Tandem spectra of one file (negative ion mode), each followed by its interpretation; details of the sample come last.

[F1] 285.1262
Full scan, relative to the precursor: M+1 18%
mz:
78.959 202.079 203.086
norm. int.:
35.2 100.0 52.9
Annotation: Ion formula probably C14H22O4P-. Much of the strong signal is not assigned to this ion. Retention 3.2 min. Energy setting: 30.

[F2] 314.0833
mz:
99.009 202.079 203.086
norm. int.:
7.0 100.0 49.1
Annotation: Small ions: 99.009 C4H3O3-. Candidate ion formulas, none certain: C17H13FNO4- (79% of fragment height). If right, neutral C17H14FNO4, [M-H]-. The spectrum may be mixed. Retention 3.2 min. Energy setting: 30.

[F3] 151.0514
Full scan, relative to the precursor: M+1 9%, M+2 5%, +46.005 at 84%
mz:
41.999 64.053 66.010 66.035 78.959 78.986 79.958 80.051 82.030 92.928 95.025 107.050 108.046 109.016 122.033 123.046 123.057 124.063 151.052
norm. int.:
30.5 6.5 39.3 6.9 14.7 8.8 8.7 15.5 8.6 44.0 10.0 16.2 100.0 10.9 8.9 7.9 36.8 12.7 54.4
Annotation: Likely formula C7H8N2O2 ([M-H]-, ion C7H7N2O2-). Estimated probability 0.76. Retention 3.2 min. Energy setting: 30.
Peaks:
  151.052 C7H7N2O2- precursor
  123.057 C6H7N2O- (loss of CO)
  109.016 C5H3NO2-•
  108.046 C6H6NO- (loss of HNCO)
  95.025 C4H3N2O- (loss of C3H4O)
  82.030 C4H4NO- (loss of C3H3NO)
  80.051 C5H6N- (loss of C2HNO2)
  66.035 C4H4N- (loss of C3H3NO2)
  41.999 CNO- (loss of C6H7NO)
Structure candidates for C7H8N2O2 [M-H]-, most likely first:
  2-methyl-6-oxo-1H-pyridine-4-carboxamide, Cc1cc(C(N)=O)cc(=O)[nH]1, p=0.14
  other, p=0.86

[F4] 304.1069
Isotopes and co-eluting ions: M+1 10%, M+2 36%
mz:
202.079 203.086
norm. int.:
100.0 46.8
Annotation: Candidate ion formulas, none certain: C16H13F3N3- (85% of fragment height). Retention 3.3 min. Energy setting: 30.

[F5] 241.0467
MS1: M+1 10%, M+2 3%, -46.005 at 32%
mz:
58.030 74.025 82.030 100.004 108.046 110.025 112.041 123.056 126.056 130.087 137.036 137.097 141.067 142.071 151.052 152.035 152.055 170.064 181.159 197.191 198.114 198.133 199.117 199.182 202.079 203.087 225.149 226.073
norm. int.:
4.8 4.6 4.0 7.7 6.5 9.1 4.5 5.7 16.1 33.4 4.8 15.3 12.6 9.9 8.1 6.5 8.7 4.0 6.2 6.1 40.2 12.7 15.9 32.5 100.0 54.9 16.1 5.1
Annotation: Ion formula probably C9H9N2O6-. This ion alone may not settle the call. Much of the strong signal is not assigned to this ion. Retention 3.3 min. Energy setting: 30.

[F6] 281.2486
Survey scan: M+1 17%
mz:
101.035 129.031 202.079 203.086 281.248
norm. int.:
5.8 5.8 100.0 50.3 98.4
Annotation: Likely formula C18H34O2 ([M-H]-, ion C18H33O2-). Much of the strong signal is not assigned to this ion. Retention 3.3 min. Energy setting: 30.

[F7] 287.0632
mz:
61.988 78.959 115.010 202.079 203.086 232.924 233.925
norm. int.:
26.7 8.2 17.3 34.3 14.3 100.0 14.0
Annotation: Ion formula probably C9H11N4O7-. Much of the strong signal is not assigned to this ion. The spectrum may be mixed. Retention 3.3 min. Energy setting: 30.

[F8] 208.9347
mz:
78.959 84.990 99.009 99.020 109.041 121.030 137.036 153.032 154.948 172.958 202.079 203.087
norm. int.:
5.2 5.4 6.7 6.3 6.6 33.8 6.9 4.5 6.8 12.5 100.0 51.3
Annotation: Precursor loses HCl to 172.958. Retention 3.3 min. Energy setting: 30.

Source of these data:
Acquired on: Thermo Orbitrap Exploris 120
Study design: Untargeted metabolomics of wild-type and CRISPR TIGAR-knockout HT-29 Cl.16E goblet-like colon cells grown in bicarbonate-free DMEM with dialyzed serum. The design compares knockout with wild type, three biological replicates each, to see effects on the pentose phosphate pathway.
Sample metadata: run type: pooled QC; material: Tumor cells; chromatography: HILIC; ACQUITY UPLC BEH Amide (150 x 2.1 mm, 1.7 μm)
Study: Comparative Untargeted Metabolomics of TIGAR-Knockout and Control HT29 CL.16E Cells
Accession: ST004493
